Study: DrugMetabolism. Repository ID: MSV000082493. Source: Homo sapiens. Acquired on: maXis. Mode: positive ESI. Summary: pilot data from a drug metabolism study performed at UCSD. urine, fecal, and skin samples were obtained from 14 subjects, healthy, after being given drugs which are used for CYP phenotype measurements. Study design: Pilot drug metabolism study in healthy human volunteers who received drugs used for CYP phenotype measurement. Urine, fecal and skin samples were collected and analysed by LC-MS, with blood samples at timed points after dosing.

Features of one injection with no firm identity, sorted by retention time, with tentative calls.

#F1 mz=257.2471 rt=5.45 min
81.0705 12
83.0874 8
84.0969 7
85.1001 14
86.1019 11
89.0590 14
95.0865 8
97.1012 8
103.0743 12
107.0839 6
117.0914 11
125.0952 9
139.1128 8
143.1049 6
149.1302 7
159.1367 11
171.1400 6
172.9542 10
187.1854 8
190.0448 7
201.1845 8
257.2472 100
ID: The ion is C16H33O2+.

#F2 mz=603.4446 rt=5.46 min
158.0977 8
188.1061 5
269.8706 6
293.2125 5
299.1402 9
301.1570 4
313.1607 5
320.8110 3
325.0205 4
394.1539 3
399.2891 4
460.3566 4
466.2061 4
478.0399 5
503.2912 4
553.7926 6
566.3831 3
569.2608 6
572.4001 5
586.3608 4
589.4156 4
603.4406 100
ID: Ion formula probably C31H64NaO9+. This ion alone may not settle the call.

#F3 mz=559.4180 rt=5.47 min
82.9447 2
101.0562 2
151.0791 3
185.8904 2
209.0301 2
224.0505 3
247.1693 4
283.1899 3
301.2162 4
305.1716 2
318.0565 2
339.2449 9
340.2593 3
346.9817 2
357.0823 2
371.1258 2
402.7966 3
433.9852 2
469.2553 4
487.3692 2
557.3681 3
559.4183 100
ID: The ion is C29H60NaO8+. This ion alone may not settle the call.

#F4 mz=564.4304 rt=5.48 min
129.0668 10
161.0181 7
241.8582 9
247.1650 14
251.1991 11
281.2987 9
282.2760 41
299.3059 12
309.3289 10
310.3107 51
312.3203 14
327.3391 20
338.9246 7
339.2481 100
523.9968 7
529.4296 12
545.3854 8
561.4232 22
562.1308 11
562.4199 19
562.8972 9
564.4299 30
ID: Ion formula probably C32H60NaO6+. What was isolated is the M+1 isotope of that ion.

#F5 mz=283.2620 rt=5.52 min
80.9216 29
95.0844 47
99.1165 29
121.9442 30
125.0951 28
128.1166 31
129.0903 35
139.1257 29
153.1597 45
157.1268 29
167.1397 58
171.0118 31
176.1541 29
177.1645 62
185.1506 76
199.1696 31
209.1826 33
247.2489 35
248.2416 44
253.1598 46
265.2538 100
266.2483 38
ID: The ion is C18H35O2+. Much of the strong signal is not assigned to this ion.

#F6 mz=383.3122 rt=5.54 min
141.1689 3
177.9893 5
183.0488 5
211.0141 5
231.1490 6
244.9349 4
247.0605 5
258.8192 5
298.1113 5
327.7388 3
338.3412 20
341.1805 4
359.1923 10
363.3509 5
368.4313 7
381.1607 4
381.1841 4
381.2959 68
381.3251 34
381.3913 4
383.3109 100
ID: Ion formula probably C21H44NaO4+. This ion alone may not settle the call.

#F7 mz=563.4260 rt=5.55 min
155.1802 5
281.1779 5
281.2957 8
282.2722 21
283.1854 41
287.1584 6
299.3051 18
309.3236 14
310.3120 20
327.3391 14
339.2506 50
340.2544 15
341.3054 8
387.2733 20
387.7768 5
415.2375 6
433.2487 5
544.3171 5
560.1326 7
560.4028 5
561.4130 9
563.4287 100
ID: Ion formula probably C32H60NaO6+. This scan alone may not settle the call.

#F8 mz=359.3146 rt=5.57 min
81.0703 11 C6H9+
82.0741 7
83.0846 20 C6H11+
85.1008 18 C6H13+
95.0843 18 C7H11+
96.0906 10
97.1033 6
99.0807 5 C6H11O+
111.1162 7 C8H15+
114.1346 5
123.1223 6
128.1543 5
141.1252 5 C9H17O+
151.1498 9
179.1777 6 C13H23+ (loss of C8H20O4)
267.2680 71 C18H35O+ (loss of C3H8O3)
268.2740 21
285.2779 12 C18H37O2+ (loss of C3H6O2)
286.2818 14
339.2413 6
341.3029 100 C21H41O3+ (loss of H2O)
342.3087 32
ID: Probably MG 18:0, C21H42O4, as [M+H]+. Estimated probability 0.74.

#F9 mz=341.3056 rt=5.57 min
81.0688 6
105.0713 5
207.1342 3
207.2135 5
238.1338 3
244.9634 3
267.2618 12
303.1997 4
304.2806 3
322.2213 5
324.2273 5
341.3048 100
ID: Ion formula probably C21H41O3+. This scan alone may not settle the call.

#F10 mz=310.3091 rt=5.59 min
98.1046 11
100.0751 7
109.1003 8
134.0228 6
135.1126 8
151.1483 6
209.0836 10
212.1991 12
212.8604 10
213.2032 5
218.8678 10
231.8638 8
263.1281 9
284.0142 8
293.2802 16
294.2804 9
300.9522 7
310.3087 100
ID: The ion is C20H40NO+. This scan alone may not settle the call.

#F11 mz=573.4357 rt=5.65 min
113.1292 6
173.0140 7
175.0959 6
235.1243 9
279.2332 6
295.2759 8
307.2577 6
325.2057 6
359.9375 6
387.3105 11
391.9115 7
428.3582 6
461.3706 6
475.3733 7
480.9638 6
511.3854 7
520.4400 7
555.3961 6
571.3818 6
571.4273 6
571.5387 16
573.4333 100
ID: Ion formula probably C30H62NaO8+. This ion alone may not settle the call.

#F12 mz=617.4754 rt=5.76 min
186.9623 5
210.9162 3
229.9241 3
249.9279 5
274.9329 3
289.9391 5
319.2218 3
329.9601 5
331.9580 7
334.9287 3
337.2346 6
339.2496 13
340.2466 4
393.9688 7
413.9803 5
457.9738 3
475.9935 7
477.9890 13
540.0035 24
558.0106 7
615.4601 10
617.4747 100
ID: Ion formula probably C36H66NaO6+. This scan alone may not settle the call.

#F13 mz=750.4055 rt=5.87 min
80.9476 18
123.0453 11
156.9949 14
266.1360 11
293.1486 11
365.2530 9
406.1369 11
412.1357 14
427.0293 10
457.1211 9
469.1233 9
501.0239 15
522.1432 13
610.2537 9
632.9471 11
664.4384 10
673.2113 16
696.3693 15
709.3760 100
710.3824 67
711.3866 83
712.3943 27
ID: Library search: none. Ranked ion formulas (unconfirmed): C46H60N3O2S2+ (84% of fragment height). Losses from the precursor: 3 H2O to 696.3693.

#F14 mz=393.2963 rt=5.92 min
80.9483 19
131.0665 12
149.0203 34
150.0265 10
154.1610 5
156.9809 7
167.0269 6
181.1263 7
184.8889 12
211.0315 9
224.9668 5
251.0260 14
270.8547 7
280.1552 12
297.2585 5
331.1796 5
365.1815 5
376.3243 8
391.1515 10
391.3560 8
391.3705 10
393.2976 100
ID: Ion formula probably C22H42NaO4+. This scan alone may not settle the call.

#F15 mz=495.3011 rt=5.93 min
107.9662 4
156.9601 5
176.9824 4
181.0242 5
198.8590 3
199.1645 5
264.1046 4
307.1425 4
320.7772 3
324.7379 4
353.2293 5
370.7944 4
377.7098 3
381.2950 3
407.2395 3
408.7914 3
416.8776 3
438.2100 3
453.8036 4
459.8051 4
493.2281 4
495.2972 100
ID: The ion is C29H45NaO3P+. This ion alone may not settle the call.
